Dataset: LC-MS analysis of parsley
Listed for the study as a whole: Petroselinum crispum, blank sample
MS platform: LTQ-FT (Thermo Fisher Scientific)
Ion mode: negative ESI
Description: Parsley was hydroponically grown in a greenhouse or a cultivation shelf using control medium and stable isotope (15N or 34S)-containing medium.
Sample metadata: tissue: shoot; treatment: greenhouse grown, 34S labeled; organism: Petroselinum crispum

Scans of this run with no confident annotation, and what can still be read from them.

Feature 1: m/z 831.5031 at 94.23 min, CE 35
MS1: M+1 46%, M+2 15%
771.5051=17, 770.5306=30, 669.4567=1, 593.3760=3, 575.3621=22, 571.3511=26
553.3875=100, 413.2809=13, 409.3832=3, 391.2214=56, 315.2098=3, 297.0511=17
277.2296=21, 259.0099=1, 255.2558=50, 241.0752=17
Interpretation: A weak lead: PI 34:3, C43H77O13P, [M-H]-. This scan alone may not settle the call.
Peak assignments: 413.2809 = C23H42O4P- | 553.3875 = C28H58O8P- | 571.3511 = C30H51O10-

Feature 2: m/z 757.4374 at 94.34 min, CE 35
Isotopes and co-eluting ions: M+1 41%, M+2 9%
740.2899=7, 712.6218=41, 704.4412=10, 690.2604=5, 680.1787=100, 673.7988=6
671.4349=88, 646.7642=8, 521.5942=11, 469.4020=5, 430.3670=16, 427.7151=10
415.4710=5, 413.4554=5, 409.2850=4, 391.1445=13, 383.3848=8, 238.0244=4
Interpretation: Ion formula probably C39H65O14-. Some main peaks are unassigned, so the spectrum may be mixed.

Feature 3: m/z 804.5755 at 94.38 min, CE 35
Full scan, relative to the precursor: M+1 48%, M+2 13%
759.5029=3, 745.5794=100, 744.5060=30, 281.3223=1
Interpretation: Ion formula probably C43H83NO10P-. This scan alone may not settle the call.

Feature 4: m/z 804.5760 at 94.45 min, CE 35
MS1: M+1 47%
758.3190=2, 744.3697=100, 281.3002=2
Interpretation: Ion formula probably C43H83NO10P-. Some main peaks are unassigned, so the spectrum may be mixed.

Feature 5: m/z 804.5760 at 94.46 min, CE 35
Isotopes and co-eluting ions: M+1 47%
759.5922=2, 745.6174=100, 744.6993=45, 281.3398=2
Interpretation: Ion formula probably C43H83NO10P-. Some main peaks are unassigned, so the spectrum may be mixed.

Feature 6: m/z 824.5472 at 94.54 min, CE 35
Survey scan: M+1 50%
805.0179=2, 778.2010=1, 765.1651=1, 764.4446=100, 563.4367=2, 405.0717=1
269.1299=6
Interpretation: Ion formula probably C45H79NO10P-. This scan alone may not settle the call. Some main peaks are unassigned, so the spectrum may be mixed.

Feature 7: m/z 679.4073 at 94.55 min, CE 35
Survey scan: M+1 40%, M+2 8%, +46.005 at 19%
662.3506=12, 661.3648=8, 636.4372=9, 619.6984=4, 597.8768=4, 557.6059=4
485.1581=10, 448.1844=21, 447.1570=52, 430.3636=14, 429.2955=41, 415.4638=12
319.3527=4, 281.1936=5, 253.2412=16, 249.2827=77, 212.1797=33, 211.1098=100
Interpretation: Ion formula probably C37H59O11-. Another ion of the same compound would help confirm this. Some main peaks are unassigned, so the spectrum may be mixed.

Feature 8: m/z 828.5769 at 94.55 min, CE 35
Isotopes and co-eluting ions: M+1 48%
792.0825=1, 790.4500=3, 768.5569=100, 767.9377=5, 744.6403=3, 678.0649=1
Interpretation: Likely the lipid PE 38:3 (C43H80NO8P, [M+CH3COO]-).
Peak assignments: 768.5569 = C43H79NO8P- (C2H4O2 lost)

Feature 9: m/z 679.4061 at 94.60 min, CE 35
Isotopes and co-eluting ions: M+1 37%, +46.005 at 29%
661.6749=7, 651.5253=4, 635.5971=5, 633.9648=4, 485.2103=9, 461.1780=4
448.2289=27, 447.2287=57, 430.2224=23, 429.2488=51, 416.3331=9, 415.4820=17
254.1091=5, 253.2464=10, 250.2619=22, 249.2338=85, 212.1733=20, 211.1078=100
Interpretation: Ion formula probably C37H59O11-. Another ion of the same compound would help confirm this. Some main peaks are unassigned, so the spectrum may be mixed.

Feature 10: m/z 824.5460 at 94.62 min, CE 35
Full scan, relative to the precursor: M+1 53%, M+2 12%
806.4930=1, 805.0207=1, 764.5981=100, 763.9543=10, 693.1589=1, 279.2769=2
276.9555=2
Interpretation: Ion formula probably C45H79NO10P-. This scan alone may not settle the call. Some main peaks are unassigned, so the spectrum may be mixed.

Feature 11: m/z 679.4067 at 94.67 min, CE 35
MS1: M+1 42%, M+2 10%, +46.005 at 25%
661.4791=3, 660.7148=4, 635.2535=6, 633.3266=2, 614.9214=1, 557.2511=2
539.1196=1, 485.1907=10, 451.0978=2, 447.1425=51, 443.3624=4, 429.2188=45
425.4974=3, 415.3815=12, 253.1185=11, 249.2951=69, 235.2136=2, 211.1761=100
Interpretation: Ion formula probably C37H59O11-. Another ion of the same compound would help confirm this. Some main peaks are unassigned, so the spectrum may be mixed.

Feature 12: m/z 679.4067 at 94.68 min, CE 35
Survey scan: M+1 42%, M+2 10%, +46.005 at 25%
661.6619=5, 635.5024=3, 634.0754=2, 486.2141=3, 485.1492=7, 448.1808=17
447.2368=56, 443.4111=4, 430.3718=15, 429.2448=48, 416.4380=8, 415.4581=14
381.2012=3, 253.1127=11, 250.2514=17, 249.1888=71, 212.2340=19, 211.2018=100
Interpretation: Ion formula probably C37H59O11-. Another ion of the same compound would help confirm this. Some main peaks are unassigned, so the spectrum may be mixed.

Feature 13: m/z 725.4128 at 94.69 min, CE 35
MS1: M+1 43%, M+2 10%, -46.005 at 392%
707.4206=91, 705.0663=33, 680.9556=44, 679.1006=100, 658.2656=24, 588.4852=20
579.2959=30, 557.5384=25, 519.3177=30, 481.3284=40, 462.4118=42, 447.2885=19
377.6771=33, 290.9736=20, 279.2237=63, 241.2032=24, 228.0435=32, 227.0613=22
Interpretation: Ion formula probably C38H61O13-. This scan alone may not settle the call. Some main peaks are unassigned, so the spectrum may be mixed.

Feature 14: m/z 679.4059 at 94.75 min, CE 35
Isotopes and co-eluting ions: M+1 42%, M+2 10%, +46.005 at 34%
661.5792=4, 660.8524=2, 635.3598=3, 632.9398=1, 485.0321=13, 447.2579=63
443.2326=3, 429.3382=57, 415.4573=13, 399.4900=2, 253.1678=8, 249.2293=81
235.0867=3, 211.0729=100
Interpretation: Ion formula probably C37H59O11-. Another ion of the same compound would help confirm this. Some main peaks are unassigned, so the spectrum may be mixed.

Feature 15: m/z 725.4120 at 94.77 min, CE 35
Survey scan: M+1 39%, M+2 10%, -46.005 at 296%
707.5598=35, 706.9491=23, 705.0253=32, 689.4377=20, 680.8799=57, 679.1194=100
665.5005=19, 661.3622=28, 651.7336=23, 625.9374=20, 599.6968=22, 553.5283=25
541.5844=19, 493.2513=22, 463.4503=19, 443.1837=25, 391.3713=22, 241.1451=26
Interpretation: Ion formula probably C38H61O13-. Some main peaks are unassigned, so the spectrum may be mixed.

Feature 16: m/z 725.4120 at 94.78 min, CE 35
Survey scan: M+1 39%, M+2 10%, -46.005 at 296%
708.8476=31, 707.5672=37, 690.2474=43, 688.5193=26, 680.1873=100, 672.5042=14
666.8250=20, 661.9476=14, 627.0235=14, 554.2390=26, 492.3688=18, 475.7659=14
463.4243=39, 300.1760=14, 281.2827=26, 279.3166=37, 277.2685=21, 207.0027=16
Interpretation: Ion formula probably C38H61O13-. This scan alone may not settle the call. Some main peaks are unassigned, so the spectrum may be mixed.

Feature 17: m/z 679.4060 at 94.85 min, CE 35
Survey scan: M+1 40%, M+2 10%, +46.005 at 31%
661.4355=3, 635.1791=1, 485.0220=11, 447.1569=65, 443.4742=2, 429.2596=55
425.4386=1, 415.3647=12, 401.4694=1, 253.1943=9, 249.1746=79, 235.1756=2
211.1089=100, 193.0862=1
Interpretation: Ion formula probably C37H59O11-. Another ion of the same compound would help confirm this. Some main peaks are unassigned, so the spectrum may be mixed.

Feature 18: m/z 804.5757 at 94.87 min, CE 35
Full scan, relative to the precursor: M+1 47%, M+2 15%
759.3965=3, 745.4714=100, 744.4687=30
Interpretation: Ion formula probably C43H83NO10P-. Some main peaks are unassigned, so the spectrum may be mixed.

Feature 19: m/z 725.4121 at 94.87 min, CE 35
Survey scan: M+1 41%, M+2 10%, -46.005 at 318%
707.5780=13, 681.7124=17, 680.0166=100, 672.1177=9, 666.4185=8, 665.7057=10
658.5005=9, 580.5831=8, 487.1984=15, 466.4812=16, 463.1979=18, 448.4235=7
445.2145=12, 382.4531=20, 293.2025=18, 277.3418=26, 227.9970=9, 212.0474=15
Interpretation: Ion formula probably C38H61O13-. This scan alone may not settle the call. Some main peaks are unassigned, so the spectrum may be mixed.

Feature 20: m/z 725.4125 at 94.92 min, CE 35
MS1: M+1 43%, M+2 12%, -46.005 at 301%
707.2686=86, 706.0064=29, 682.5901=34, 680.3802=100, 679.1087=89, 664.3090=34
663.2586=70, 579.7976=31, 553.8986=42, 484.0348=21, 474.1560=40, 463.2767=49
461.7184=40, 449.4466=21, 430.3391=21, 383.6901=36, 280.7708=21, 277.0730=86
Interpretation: Ion formula probably C38H61O13-. Some main peaks are unassigned, so the spectrum may be mixed.

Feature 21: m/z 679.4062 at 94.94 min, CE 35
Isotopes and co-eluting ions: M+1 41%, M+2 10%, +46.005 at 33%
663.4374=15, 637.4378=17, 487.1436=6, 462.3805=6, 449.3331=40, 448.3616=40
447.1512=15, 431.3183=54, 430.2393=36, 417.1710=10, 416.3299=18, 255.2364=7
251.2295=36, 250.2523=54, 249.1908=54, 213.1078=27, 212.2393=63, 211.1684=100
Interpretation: Ion formula probably C37H59O11-. Another ion of the same compound would help confirm this.

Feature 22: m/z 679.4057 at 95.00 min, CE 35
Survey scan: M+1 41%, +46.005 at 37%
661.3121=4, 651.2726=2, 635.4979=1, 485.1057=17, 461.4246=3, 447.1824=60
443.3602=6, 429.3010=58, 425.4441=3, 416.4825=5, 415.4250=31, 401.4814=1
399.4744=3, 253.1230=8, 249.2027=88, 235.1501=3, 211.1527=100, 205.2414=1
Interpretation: Ion formula probably C37H59O11-. Another ion of the same compound would help confirm this. Some main peaks are unassigned, so the spectrum may be mixed.

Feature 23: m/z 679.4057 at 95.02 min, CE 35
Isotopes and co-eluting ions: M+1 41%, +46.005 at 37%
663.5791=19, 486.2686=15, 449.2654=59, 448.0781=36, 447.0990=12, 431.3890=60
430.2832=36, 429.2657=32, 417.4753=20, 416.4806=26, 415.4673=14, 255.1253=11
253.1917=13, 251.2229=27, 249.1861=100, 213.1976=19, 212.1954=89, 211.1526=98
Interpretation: Ion formula probably C37H59O11-. Another ion of the same compound would help confirm this. Some main peaks are unassigned, so the spectrum may be mixed.

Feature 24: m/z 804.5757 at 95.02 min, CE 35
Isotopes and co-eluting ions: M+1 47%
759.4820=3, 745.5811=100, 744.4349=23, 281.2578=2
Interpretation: Composition C43H83NO10P-; not identified further.

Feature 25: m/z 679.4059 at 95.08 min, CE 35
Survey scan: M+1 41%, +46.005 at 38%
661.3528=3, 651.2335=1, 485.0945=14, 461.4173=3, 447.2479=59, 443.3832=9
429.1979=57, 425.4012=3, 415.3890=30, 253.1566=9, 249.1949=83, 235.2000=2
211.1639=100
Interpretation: Ion formula probably C37H59O11-. Another ion of the same compound would help confirm this. Some main peaks are unassigned, so the spectrum may be mixed.
